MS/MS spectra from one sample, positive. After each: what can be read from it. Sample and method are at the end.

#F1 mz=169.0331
peaks = [(59.0613, 7), (72.9961, 6), (83.0221, 15), (86.9417, 17), (101.0732, 7), (104.9520, 29), (118.9675, 12), (127.9679, 22), (151.0695, 24), (152.0067, 100, "C3H3N3NaO3+"), (152.1179, 7), (161.1924, 7), (169.0354, 9, "C3H6N4NaO3+ precursor")]
[M+Na]+ of C3H6N4O3; best candidate, uncertain: Triuret, NC(=O)NC(=O)NC(N)=O. Observed at 11.2 min.
Structure candidates for C3H6N4O3 [M+Na]+, most likely first: Triuret, NC(=O)NC(=O)NC(N)=O (58%) | none of these (42%)

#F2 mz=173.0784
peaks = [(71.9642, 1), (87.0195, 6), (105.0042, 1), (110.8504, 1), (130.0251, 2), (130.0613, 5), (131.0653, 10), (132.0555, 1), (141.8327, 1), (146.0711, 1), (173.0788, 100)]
Not annotated. Observed at 11.7 min.

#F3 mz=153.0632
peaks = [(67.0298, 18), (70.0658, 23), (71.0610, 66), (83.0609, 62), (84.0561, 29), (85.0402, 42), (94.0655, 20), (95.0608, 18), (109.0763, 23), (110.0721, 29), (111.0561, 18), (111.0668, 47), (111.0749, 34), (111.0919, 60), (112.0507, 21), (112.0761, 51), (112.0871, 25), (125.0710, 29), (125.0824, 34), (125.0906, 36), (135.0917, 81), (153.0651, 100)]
No confident match or formula. Observed at 11.8 min.

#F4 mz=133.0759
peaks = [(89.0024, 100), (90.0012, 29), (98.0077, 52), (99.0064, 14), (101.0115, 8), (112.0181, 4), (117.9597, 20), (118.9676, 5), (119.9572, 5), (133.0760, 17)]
Tentative composition C8H9N2+. This ion alone may not settle the call. Some main peaks are unassigned, so the spectrum may be mixed. Observed at 11.9 min.

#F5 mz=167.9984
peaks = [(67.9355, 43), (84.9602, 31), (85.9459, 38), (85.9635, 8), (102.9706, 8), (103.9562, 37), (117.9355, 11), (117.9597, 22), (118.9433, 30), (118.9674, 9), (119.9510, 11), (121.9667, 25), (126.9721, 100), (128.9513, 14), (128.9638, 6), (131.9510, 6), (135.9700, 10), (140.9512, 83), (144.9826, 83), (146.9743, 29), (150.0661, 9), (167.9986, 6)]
Reads as inorganic or metal-containing ion. Observed at 12.0 min.

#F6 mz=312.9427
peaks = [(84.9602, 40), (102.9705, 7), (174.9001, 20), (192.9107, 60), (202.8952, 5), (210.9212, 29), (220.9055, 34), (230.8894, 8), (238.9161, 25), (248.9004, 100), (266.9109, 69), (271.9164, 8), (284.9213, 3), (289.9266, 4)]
Reads as inorganic or metal-containing ion. Observed at 12.0 min.

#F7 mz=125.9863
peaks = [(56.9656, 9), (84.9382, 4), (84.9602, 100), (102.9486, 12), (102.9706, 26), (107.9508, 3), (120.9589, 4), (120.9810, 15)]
Reads as inorganic or metal-containing ion. Observed at 12.3 min.

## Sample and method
Acquired on: Q Exactive
Method: C18 RP UHPLC, Q Exactive, positive mode
Run type: blank
Dataset: Lab Serum Samples 11122019
